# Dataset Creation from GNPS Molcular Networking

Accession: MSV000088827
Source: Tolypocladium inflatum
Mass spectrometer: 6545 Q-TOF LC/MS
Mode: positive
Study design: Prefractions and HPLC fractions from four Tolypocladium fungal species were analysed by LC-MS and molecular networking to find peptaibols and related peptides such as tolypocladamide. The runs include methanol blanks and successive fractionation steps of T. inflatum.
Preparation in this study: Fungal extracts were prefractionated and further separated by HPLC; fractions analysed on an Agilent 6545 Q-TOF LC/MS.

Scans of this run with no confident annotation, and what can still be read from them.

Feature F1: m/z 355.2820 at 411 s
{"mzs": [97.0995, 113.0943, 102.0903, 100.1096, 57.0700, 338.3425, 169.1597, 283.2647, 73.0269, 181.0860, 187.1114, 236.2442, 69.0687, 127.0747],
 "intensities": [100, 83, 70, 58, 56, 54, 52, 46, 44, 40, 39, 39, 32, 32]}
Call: By mass alone: 57.0700 C4H9+.

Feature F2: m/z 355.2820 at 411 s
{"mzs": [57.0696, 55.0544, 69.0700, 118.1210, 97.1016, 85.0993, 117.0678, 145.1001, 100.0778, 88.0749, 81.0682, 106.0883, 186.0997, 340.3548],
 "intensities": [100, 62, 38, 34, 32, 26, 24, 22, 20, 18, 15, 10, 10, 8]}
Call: By mass alone: 97.1016 C7H13+, 88.0749 C4H10NO+, 69.0700 C5H9+, 57.0696 C4H9+, 55.0544 C4H7+.

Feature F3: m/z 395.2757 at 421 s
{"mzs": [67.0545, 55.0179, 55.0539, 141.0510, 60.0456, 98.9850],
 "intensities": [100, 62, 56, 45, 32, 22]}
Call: By mass alone: 67.0545 C5H7+, 55.0539 C4H7+, 55.0179 C3H3O+.

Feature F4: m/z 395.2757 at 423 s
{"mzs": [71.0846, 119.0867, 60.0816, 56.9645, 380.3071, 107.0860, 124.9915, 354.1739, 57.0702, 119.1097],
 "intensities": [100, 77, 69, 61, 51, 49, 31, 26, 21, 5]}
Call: By mass alone: 107.0860 C8H11+, 71.0846 C5H11+, 60.0816 C3H10N+, 57.0702 C4H9+.

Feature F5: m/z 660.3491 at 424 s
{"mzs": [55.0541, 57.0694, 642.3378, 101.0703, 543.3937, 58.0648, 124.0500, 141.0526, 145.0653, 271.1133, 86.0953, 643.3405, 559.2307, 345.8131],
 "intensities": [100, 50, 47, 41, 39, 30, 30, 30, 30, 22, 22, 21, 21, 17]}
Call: Candidate ion formulas, none certain: C35H54N3O5S2+ 0.10. Neutral losses: H2O to 642.3378. By mass alone: 124.0500 C5H6N3O+, 101.0703 C4H9N2O+, 86.0953 C5H12N+, 58.0648 C3H8N+, 57.0694 C4H9+, 55.0541 C4H7+.

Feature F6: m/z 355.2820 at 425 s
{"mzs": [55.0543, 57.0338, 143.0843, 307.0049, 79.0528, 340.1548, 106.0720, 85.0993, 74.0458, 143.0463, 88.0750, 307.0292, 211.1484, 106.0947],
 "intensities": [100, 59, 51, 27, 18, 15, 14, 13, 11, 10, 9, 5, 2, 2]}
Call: By mass alone: 88.0750 C4H10NO+, 57.0338 C3H5O+, 55.0543 C4H7+.

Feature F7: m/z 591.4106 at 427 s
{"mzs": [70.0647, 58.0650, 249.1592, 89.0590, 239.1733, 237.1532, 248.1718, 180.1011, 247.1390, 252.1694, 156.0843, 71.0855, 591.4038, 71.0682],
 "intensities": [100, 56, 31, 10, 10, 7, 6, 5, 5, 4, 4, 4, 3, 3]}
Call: Tentative composition C32H55N4O6+.
Annotated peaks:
- 591.4038 precursor
- 252.1694 C13H22N3O2+
- 249.1592 C14H21N2O2+
- 247.1390 C9H19N4O4+
- 180.1011 C10H14NO2+
- 70.0647 C4H8N+
- 58.0650 C3H8N+

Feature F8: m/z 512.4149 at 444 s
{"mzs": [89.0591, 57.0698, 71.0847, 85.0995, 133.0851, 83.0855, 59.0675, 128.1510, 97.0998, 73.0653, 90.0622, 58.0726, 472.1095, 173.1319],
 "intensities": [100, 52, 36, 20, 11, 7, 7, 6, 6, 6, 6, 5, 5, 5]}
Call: [M+NH4]+ of C26H54O8; a weak lead is Dodecylheptaglycol, CCCCCCCCCCCCOCCOCCOCCOCCOCCOCCOCCO or something close to it.
Possible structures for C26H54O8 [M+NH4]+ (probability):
- 51% Dodecylheptaglycol, CCCCCCCCCCCCOCCOCCOCCOCCOCCOCCOCCO
- 49% something else
Annotated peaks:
- 173.1319 C13H17+
- 133.0851 C6H13O3+
- 89.0591 C4H9O2+
- 83.0855 C6H11+
- 73.0653 C4H9O+
- 71.0847 C5H11+
- 57.0698 C4H9+

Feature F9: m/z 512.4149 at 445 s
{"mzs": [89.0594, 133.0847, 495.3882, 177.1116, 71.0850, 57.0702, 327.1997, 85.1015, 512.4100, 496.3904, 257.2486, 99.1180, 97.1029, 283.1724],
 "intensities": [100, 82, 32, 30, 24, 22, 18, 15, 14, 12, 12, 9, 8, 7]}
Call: [M+NH4]+ of C26H54O8; a weak lead is Dodecylheptaglycol, CCCCCCCCCCCCOCCOCCOCCOCCOCCOCCOCCO or something close to it. Likely class: Organooxygen compounds.
Possible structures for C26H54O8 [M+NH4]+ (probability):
- 67% Dodecylheptaglycol, CCCCCCCCCCCCOCCOCCOCCOCCOCCOCCOCCO
- 33% something else
Annotated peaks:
- 512.4100 precursor
- 495.3882 C26H55O8+
- 327.1997 C14H31O8+
- 257.2486 C16H33O2+
- 177.1116 C8H17O4+
- 89.0594 C4H9O2+
- 85.1015 C6H13+
- 71.0850 C5H11+
- 57.0702 C4H9+

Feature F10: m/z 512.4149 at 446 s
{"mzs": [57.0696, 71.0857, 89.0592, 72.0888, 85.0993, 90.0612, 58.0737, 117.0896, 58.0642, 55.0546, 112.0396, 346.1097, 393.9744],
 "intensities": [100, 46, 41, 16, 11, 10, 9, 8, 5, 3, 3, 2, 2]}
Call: [M+NH4]+ of C26H54O8; a weak lead is Dodecylheptaglycol, CCCCCCCCCCCCOCCOCCOCCOCCOCCOCCOCCO or something close to it.
Possible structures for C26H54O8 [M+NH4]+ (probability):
- 52% Dodecylheptaglycol, CCCCCCCCCCCCOCCOCCOCCOCCOCCOCCOCCO
- 48% something else
Annotated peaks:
- 89.0592 C4H9O2+
- 71.0857 C5H11+
- 57.0696 C4H9+

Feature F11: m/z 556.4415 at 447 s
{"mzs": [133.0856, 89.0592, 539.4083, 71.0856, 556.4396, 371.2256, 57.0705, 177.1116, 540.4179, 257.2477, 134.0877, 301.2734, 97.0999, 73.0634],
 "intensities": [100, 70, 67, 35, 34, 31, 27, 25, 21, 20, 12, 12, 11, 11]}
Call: [M+NH4]+ of C28H58O9; a weak lead is Octaethylene glycol monododecyl ether, CCCCCCCCCCCCOCCOCCOCCOCCOCCOCCOCCOCCO or something close to it. Likely class: Organooxygen compounds.
Possible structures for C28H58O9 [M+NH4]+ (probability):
- 62% Octaethylene glycol monododecyl ether, CCCCCCCCCCCCOCCOCCOCCOCCOCCOCCOCCOCCO
- 3% CC(C)CC(C)CC(CC(C)C)OCCOCCOCCOCCOCCOCCOCCOCCO
- 35% something else
Annotated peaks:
- 556.4396 precursor
- 371.2256 C16H35O9+
- 301.2734 C18H37O3+
- 257.2477 C16H33O2+
- 177.1116 C8H17O4+
- 133.0856 C6H13O3+
- 89.0592 C4H9O2+
- 71.0856 C5H11+
- 57.0705 C4H9+

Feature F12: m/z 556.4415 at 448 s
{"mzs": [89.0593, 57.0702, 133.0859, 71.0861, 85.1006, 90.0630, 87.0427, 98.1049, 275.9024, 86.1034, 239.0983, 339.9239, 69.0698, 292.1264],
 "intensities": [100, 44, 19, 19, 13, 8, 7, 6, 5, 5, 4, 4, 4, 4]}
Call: Likely Octaethylene glycol monododecyl ether, CCCCCCCCCCCCOCCOCCOCCOCCOCCOCCOCCOCCO or a close isomer (C28H58O9, [M+NH4]+). Likely class: Organooxygen compounds.
Possible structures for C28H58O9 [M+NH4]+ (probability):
- 73% Octaethylene glycol monododecyl ether, CCCCCCCCCCCCOCCOCCOCCOCCOCCOCCOCCOCCO
- 27% something else
Annotated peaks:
- 133.0859 C6H13O3+
- 89.0593 C4H9O2+
- 85.1006 C6H13+
- 71.0861 C5H11+
- 69.0698 C5H9+
- 57.0702 C4H9+

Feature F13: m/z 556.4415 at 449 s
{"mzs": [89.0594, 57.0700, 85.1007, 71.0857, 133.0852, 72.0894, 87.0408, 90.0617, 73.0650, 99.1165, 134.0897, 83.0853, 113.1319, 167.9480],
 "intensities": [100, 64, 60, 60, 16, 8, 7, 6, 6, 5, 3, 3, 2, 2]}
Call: Likely Octaethylene glycol monododecyl ether, CCCCCCCCCCCCOCCOCCOCCOCCOCCOCCOCCOCCO or a close isomer (C28H58O9, [M+NH4]+).
Possible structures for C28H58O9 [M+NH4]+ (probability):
- 73% Octaethylene glycol monododecyl ether, CCCCCCCCCCCCOCCOCCOCCOCCOCCOCCOCCOCCO
- 27% something else
Annotated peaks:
- 133.0852 C6H13O3+
- 99.1165 C7H15+
- 89.0594 C4H9O2+
- 85.1007 C6H13+
- 73.0650 C4H9O+
- 71.0857 C5H11+
- 57.0700 C4H9+

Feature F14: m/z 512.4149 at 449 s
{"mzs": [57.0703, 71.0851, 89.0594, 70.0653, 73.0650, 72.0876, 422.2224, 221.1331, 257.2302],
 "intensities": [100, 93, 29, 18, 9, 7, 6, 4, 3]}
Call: [M+NH4]+ of C26H54O8; a weak lead is Dodecylheptaglycol, CCCCCCCCCCCCOCCOCCOCCOCCOCCOCCOCCO or something close to it.
Possible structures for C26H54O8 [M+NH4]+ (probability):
- 52% Dodecylheptaglycol, CCCCCCCCCCCCOCCOCCOCCOCCOCCOCCOCCO
- 48% something else
Annotated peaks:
- 89.0594 C4H9O2+
- 73.0650 C4H9O+
- 71.0851 C5H11+
- 57.0703 C4H9+

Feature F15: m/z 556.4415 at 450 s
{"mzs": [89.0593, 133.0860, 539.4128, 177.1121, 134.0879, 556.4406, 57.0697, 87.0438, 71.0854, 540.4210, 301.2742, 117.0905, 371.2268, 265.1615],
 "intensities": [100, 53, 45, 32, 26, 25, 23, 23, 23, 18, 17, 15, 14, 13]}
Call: [M+NH4]+ of C28H58O9; a weak lead is Octaethylene glycol monododecyl ether, CCCCCCCCCCCCOCCOCCOCCOCCOCCOCCOCCOCCO or something close to it.
Possible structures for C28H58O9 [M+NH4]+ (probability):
- 59% Octaethylene glycol monododecyl ether, CCCCCCCCCCCCOCCOCCOCCOCCOCCOCCOCCOCCO
- 3% CC(C)CC(C)CC(CC(C)C)OCCOCCOCCOCCOCCOCCOCCOCCO
- 38% something else
Annotated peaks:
- 556.4406 precursor
- 539.4128 C28H59O9+
- 371.2268 C16H35O9+
- 301.2742 C18H37O3+
- 177.1121 C8H17O4+
- 133.0860 C6H13O3+
- 117.0905 C6H13O2+
- 89.0593 C4H9O2+
- 87.0438 C4H7O2+
- 71.0854 C5H11+
- 57.0697 C4H9+

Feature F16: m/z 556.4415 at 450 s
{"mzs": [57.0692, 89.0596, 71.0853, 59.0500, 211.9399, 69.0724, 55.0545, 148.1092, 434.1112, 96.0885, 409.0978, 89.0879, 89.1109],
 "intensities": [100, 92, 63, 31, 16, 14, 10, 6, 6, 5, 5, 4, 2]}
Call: Likely Octaethylene glycol monododecyl ether, CCCCCCCCCCCCOCCOCCOCCOCCOCCOCCOCCOCCO or a close isomer (C28H58O9, [M+NH4]+).
Possible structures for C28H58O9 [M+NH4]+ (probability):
- 76% Octaethylene glycol monododecyl ether, CCCCCCCCCCCCOCCOCCOCCOCCOCCOCCOCCOCCO
- 24% something else
Annotated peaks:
- 89.0596 C4H9O2+
- 71.0853 C5H11+
- 59.0500 C3H7O+
- 57.0692 C4H9+
- 55.0545 C4H7+

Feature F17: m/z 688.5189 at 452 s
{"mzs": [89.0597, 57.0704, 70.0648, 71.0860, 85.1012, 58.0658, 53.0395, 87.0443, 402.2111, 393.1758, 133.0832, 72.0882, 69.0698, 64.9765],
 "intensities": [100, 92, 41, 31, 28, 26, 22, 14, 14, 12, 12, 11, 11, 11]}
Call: Tentative composition C34H74NO12+.
Annotated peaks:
- 89.0597 C4H9O2+
- 87.0443 C4H7O2+
- 85.1012 C6H13+
- 71.0860 C5H11+
- 69.0698 C5H9+
- 57.0704 C4H9+
- 53.0395 C4H5+

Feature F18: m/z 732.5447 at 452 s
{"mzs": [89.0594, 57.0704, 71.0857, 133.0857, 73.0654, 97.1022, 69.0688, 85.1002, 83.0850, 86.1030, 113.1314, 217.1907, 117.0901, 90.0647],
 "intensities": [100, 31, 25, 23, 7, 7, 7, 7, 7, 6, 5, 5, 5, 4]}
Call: Ion C36H78NO13+, likely [M+NH4]+ of C36H74O13; structure open.
Possible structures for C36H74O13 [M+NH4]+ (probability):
- 46% CCCCCCCCCCCCOCCOCCOCCOCCOCCOCCOCCOCCOCCOCCOCCOCCO
- 54% something else
Annotated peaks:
- 133.0857 C6H13O3+
- 117.0901 C6H13O2+
- 113.1314 C8H17+
- 89.0594 C4H9O2+
- 85.1002 C6H13+
- 83.0850 C6H11+
- 73.0654 C4H9O+
- 71.0857 C5H11+
- 69.0688 C5H9+
- 57.0704 C4H9+

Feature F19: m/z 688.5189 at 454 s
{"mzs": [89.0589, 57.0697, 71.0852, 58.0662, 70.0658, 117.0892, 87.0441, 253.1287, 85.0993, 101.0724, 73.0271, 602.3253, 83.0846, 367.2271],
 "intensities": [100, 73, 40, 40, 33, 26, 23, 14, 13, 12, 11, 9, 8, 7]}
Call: Tentative composition C34H74NO12+.
Annotated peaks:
- 367.2271 C24H31O3+
- 253.1287 C10H21O7+
- 89.0589 C4H9O2+
- 87.0441 C4H7O2+
- 83.0846 C6H11+
- 71.0852 C5H11+
- 57.0697 C4H9+

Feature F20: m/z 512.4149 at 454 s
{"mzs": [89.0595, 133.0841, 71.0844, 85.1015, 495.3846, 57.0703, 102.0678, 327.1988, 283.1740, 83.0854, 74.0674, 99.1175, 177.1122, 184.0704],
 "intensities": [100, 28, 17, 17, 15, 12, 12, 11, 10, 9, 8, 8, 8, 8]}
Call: [M+NH4]+ of C26H54O8; a weak lead is Dodecylheptaglycol, CCCCCCCCCCCCOCCOCCOCCOCCOCCOCCOCCO or something close to it.
Possible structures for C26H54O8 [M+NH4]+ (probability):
- 51% Dodecylheptaglycol, CCCCCCCCCCCCOCCOCCOCCOCCOCCOCCOCCO
- 49% something else
Annotated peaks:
- 327.1988 C14H31O8+
- 283.1740 C12H27O7+
- 177.1122 C8H17O4+
- 99.1175 C7H15+
- 89.0595 C4H9O2+
- 85.1015 C6H13+
- 83.0854 C6H11+
- 57.0703 C4H9+

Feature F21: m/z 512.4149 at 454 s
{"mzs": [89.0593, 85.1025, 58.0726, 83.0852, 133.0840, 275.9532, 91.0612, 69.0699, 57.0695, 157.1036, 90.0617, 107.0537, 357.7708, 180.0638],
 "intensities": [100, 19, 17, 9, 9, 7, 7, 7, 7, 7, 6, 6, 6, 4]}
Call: Tentative composition C26H58NO8+.
Possible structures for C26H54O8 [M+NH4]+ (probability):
- 38% Dodecylheptaglycol, CCCCCCCCCCCCOCCOCCOCCOCCOCCOCCOCCO
- 62% something else
Annotated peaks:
- 89.0593 C4H9O2+
- 83.0852 C6H11+
- 69.0699 C5H9+
- 57.0695 C4H9+

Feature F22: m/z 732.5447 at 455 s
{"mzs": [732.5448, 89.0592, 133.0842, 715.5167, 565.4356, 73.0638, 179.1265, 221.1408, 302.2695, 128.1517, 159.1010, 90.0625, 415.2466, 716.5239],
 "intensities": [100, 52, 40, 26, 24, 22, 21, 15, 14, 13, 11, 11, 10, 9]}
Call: Tentative composition C36H78NO13+.
Annotated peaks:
- 732.5448 precursor
- 715.5167 C36H75O13+
- 302.2695 C17H36NO3+
- 221.1408 C13H19NO2+•
- 179.1265 C8H19O4+
- 159.1010 C8H15O3+
- 89.0592 C4H9O2+
- 73.0638 C4H9O+

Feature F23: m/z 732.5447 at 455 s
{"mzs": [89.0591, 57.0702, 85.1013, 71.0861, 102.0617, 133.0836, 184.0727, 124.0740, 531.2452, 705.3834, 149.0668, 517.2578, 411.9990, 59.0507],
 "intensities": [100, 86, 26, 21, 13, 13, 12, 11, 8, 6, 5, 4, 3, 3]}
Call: [M+NH4]+ of C36H74O13; a weak lead is CCCCCCCCCCCCOCCOCCOCCOCCOCCOCCOCCOCCOCCOCCOCCOCCO or something close to it.
Possible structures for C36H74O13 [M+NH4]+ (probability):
- 52% CCCCCCCCCCCCOCCOCCOCCOCCOCCOCCOCCOCCOCCOCCOCCOCCO
- 48% something else
Annotated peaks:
- 184.0727 C9H12O4+•
- 89.0591 C4H9O2+
- 85.1013 C6H13+
- 71.0861 C5H11+
- 57.0702 C4H9+

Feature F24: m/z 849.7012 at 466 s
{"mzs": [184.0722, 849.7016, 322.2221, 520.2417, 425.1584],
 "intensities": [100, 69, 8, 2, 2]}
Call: Likely the lipid PC 39:0 (C47H94NO8P, [M+NH4]+).
Annotated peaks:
- 849.7016 precursor
- 184.0722 C5H15NO4P+

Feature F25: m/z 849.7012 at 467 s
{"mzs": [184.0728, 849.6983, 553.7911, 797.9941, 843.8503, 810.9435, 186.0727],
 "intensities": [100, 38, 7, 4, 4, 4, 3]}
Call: Likely the lipid PC 39:0 (C47H94NO8P, [M+NH4]+).
Annotated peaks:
- 849.6983 precursor
- 184.0728 C5H15NO4P+

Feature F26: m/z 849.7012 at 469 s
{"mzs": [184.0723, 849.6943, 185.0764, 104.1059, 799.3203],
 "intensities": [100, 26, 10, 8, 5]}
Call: Composition C47H98N2O8P+; not identified further. Likely class: Glycerophospholipids. This scan alone may not settle the call.
Annotated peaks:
- 849.6943 precursor
- 184.0723 C5H15NO4P+
- 104.1059 C5H14NO+

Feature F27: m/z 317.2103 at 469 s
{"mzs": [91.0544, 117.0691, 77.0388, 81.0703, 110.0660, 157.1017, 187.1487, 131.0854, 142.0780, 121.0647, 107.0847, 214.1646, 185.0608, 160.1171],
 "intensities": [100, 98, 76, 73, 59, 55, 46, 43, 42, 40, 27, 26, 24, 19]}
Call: Ion C20H29O3+, likely [M+H]+ of C20H28O3; structure open.
Annotated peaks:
- 187.1487 C14H19+
- 157.1017 C12H13+
- 142.0780 C11H10+•
- 131.0854 C10H11+
- 121.0647 C8H9O+
- 117.0691 C9H9+
- 107.0847 C8H11+
- 91.0544 C7H7+
- 81.0703 C6H9+
- 77.0388 C6H5+

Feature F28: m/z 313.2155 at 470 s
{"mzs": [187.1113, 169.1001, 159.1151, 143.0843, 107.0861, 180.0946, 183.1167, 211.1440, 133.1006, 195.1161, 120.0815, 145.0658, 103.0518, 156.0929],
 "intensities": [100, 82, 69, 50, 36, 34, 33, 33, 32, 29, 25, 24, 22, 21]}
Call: By mass alone: 133.1006 C10H13+, 120.0815 C8H10N+, 107.0861 C8H11+.

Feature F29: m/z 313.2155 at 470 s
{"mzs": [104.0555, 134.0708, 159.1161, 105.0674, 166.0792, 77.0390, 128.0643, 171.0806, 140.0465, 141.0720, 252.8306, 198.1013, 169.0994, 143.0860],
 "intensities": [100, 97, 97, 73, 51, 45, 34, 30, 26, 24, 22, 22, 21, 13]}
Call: Ion C21H29O2+, likely [M+H]+ of C21H28O2; structure open. Some main peaks are unassigned, so the spectrum may be mixed.
